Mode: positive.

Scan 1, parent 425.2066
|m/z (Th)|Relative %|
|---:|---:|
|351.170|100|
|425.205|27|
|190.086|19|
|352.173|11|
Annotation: Likely benazepril, CCOC(=O)C(CCc1ccccc1)NC1CCc2ccccc2N(CC(=O)O)C1=O or a close isomer (C24H28N2O5, [M+H]+). (p = 0.88).
Assigned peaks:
190.086 = C11H12NO2+
351.170 = C21H23N2O3+ loss of C3H6O2
425.205 = C24H29N2O5+ precursor
Candidates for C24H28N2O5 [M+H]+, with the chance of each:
benazepril, CCOC(=O)C(CCc1ccccc1)NC1CCc2ccccc2N(CC(=O)O)C1=O 0.88
other 0.12

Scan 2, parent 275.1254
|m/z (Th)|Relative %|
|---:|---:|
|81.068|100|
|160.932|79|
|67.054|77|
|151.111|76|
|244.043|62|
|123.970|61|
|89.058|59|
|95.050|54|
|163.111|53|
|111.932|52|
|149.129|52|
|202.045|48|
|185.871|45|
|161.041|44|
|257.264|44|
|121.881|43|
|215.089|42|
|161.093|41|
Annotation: By mass alone: 163.111 C11H15O+, 67.054 C5H7+.

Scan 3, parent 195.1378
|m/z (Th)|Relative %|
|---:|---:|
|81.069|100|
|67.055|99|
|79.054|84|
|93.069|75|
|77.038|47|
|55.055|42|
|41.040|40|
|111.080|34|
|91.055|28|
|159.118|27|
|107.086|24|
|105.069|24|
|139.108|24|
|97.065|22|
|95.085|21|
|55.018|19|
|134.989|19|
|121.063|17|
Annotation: Ion C12H19O2+, likely [M+H]+ of C12H18O2; structure open. Class: Lactones. (p = 0.78).
Assigned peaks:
55.018 = C3H3O+
55.055 = C4H7+
67.055 = C5H7+
77.038 = C6H5+
79.054 = C6H7+
81.069 = C6H9+
91.055 = C7H7+
93.069 = C7H9+
95.085 = C7H11+
97.065 = C6H9O+ loss of C6H10O
105.069 = C8H9+ loss of C4H10O2
107.086 = C8H11+ loss of C4H8O2
111.080 = C7H11O+ loss of C5H8O

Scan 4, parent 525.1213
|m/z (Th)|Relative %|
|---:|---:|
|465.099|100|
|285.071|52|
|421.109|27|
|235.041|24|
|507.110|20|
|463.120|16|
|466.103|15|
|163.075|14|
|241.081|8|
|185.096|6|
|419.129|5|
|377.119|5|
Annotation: Precursor loses H2O to 507.110, C2H4O2 to 465.099.

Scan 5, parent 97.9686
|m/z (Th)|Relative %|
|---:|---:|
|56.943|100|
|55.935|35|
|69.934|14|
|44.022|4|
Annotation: Reads as inorganic or metal-containing ion. (p = 0.80).

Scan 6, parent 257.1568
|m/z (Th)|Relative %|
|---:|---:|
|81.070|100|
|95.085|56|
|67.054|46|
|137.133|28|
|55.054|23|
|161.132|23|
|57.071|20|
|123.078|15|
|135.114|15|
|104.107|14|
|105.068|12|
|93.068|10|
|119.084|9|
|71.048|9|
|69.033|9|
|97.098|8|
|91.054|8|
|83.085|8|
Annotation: Tentative composition C14H25O2S+. (p = 0.70).
Assigned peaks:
55.054 = C4H7+
67.054 = C5H7+
69.033 = C4H5O+
71.048 = C4H7O+
81.070 = C6H9+
83.085 = C6H11+
91.054 = C7H7+
95.085 = C7H11+
161.132 = C12H17+ loss of C2H8O2S

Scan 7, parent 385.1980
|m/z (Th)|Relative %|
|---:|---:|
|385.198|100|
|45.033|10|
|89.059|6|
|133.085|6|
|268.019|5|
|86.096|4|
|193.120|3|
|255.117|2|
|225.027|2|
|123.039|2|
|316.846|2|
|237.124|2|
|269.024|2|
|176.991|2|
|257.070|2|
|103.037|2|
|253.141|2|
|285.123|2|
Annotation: By mass alone: 89.059 C4H9O2+, 86.096 C5H12N+, 45.033 C2H5O+.

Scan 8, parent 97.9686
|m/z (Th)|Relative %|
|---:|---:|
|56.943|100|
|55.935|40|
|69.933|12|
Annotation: Reads as inorganic or metal-containing ion. (p = 0.80).

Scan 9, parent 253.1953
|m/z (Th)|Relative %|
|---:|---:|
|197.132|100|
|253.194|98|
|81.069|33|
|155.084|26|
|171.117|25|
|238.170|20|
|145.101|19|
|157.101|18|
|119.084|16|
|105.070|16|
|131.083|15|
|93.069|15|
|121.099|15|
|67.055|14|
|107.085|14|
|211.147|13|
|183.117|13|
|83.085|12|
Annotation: Tentative composition C19H25+. (p = 0.54).
Assigned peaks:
67.055 = C5H7+
81.069 = C6H9+
83.085 = C6H11+
105.070 = C8H9+
107.085 = C8H11+
119.084 = C9H11+
145.101 = C11H13+
157.101 = C12H13+ loss of C7H12
171.117 = C13H15+ loss of C6H10
183.117 = C14H15+ loss of C5H10
197.132 = C15H17+ loss of C4H8
211.147 = C16H19+ loss of C3H6
253.194 = C19H25+ precursor

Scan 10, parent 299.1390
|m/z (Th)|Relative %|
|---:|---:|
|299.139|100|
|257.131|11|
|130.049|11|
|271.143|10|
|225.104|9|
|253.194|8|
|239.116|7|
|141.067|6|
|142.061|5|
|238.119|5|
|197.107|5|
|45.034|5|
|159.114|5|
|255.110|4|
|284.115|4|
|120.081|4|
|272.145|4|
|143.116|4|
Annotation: Tentative composition C17H19N2O3+.

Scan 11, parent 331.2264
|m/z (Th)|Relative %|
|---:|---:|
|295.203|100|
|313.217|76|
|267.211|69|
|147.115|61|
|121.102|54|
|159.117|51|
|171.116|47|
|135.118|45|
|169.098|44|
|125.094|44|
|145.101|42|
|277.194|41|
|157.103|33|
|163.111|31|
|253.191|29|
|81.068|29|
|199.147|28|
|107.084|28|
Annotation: Ion formula C21H31O3+; adduct and structure open.

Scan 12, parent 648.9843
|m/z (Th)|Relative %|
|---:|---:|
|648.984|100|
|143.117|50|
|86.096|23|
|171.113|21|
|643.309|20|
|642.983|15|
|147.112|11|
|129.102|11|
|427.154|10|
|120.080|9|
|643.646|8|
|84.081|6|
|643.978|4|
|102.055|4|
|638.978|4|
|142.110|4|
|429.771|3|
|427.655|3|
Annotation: By mass alone: 171.113 C8H15N2O2+, 147.112 C6H15N2O2+, 143.117 C7H15N2O+, 129.102 C6H13N2O+, 102.055 C4H8NO2+, 86.096 C5H12N+.

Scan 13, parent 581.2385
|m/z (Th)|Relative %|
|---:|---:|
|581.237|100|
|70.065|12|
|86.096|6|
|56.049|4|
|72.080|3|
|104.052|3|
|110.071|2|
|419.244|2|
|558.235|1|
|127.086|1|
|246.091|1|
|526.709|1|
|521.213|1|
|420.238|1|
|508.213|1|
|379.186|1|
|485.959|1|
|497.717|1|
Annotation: By mass alone: 127.086 C6H11N2O+, 110.071 C5H8N3+, 86.096 C5H12N+, 72.080 C4H10N+, 70.065 C4H8N+, 56.049 C3H6N+.

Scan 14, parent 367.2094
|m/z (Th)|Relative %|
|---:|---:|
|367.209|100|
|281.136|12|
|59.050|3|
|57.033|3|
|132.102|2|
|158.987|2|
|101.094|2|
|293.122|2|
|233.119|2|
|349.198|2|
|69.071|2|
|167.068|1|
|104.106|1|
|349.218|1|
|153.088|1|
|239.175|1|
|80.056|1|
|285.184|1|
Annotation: Tentative composition C18H32NaO6+. (p = 0.61).
Assigned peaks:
57.033 = C3H5O+
59.050 = C3H7O+
69.071 = C5H9+
153.088 = C7H14NaO2+
167.068 = C7H12NaO3+
281.136 = C13H22NaO5+ loss of C5H10O
349.198 = C18H30NaO5+ loss of H2O
367.209 = C18H32NaO6+ precursor

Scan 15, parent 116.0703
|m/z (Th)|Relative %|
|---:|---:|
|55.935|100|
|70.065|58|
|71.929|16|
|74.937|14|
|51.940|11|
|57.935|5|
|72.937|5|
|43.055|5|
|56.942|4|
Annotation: Ion formula C5H10NO2+; adduct and structure open. Some main peaks are unassigned, so the spectrum may be mixed.

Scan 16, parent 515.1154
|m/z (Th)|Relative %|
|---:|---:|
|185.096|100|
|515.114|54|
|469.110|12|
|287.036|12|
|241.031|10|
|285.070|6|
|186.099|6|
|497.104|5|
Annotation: Precursor loses CH2O2 to 469.110. Candidate ion formulas, none certain: C21H27N2O9S2+, score 0.20.

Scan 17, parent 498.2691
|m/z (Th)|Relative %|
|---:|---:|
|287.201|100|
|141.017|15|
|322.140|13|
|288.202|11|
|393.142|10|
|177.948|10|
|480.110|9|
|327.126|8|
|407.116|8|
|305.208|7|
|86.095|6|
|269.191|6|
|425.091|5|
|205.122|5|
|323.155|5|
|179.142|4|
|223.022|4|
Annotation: Ion C25H40NO9+, likely [M+NH4]+ of C25H36O9; structure open. (p = 0.80).
Assigned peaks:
179.142 = C12H19O+
205.122 = C13H17O2+
287.201 = C19H27O2+
322.140 = C17H22O6+•
Candidates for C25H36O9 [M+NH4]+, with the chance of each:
11-Oxo-androsterone glucuronide, CC12CC(=O)C3C(CCC4CC(OC5OC(C(=O)O)C(O)C(O)C5O)CCC43C)C1CCC2=O 0.15
other 0.85

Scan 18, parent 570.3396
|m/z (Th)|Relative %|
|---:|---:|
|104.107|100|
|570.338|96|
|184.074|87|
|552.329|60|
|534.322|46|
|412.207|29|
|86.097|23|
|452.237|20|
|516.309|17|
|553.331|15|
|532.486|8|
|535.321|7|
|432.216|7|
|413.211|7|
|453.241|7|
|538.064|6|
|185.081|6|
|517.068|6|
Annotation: Precursor loses H2O to 552.329. By mass alone: 104.107 C5H14NO+, 86.097 C5H12N+.

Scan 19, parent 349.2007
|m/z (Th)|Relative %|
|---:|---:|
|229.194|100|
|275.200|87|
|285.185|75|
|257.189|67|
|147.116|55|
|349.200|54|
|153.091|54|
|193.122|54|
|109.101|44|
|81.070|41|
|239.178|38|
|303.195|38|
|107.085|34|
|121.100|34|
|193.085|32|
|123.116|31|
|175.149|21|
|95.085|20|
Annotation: Ion formula C20H29O5+; adduct and structure open. (p = 0.99).
Assigned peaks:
81.070 = C6H9+
95.085 = C7H11+
107.085 = C8H11+
109.101 = C8H13+
147.116 = C11H15+
153.091 = C9H13O2+
193.085 = C11H13O3+
193.122 = C12H17O2+
257.189 = C18H25O+ loss of C2H4O4
275.200 = C18H27O2+ loss of C2H2O3
285.185 = C19H25O2+ loss of CH2O2 + H2O
303.195 = C19H27O3+ loss of CH2O2
349.200 = C20H29O5+ precursor

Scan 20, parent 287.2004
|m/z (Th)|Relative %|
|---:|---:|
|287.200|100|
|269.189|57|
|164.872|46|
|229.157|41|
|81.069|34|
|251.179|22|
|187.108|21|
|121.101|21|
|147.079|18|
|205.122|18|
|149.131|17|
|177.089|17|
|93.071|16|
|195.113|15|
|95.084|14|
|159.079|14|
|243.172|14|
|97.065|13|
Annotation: Ion formula C19H27O2+; adduct and structure open.

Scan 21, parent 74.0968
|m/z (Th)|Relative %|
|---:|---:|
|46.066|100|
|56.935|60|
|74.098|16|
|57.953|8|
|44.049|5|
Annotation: Tentative composition C4H12N+. (p = 0.50).
Assigned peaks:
44.049 = C2H6N+ loss of C2H6
46.066 = C2H8N+ loss of C2H4

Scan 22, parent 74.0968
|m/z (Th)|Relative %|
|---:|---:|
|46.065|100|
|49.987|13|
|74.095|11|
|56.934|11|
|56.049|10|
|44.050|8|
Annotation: Tentative composition C4H12N+. (p = 0.50).
Assigned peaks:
44.050 = C2H6N+ loss of C2H6
46.065 = C2H8N+ loss of C2H4

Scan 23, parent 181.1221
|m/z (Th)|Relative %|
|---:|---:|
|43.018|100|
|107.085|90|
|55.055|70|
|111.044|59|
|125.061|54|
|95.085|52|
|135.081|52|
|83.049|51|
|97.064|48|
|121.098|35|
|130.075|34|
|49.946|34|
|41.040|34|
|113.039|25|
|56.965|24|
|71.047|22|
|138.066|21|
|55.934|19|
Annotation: Ion C11H17O2+, likely [M+H]+ of C11H16O2; structure open.

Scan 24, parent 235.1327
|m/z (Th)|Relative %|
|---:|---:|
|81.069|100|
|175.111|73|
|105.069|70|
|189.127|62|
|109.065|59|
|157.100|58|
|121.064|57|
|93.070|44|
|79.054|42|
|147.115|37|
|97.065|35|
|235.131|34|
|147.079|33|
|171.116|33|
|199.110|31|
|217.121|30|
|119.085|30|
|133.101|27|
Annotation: Ion C14H19O3+, likely [M+H]+ of C14H18O3; structure open. (p = 0.76).
Assigned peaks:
79.054 = C6H7+
81.069 = C6H9+
93.070 = C7H9+
97.065 = C6H9O+
105.069 = C8H9+
109.065 = C7H9O+
119.085 = C9H11+
121.064 = C8H9O+
133.101 = C10H13+
157.100 = C12H13+ loss of C2H6O3
171.116 = C13H15+ loss of CH2O2 + H2O
175.111 = C12H15O+ loss of C2H4O2
189.127 = C13H17O+ loss of CH2O2
235.131 = C14H19O3+ precursor
Candidates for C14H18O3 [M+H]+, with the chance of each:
CC1CCC2CC(=O)OC2C2(C)C(=O)C=CC12 0.17
CC1=CCC23OC2(C)CCC2CC(=O)OC2C13 0.07
other 0.76

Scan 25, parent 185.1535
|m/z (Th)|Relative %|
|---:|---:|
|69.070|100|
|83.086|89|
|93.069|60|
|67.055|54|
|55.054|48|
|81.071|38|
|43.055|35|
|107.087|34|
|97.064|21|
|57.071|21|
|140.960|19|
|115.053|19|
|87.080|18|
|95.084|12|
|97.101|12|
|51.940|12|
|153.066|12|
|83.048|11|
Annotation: Tentative composition C11H21O2+. The call may need more than this one scan. (p = 0.72).
Assigned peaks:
43.055 = C3H7+
55.054 = C4H7+
57.071 = C4H9+
67.055 = C5H7+
69.070 = C5H9+
83.048 = C5H7O+
87.080 = C5H11O+ loss of C6H10O
97.064 = C6H9O+ loss of C5H12O
97.101 = C7H13+ loss of C4H8O2
Candidates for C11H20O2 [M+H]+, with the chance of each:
delta-Undecalactone, CCCCCCC1CCCC(=O)O1 0.06
CCCCCCC1(C)CCC(=O)O1 0.04
other 0.90

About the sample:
Source: Homo sapiens
Acquired on: 6545 Q-TOF LC/MS
Study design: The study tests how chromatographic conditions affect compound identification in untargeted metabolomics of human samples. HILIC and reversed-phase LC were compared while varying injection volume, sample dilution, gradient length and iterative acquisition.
Dose: 20 uL injection
Dataset: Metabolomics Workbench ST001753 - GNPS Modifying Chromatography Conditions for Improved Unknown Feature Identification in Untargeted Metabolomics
Keywords: GNPS
Repository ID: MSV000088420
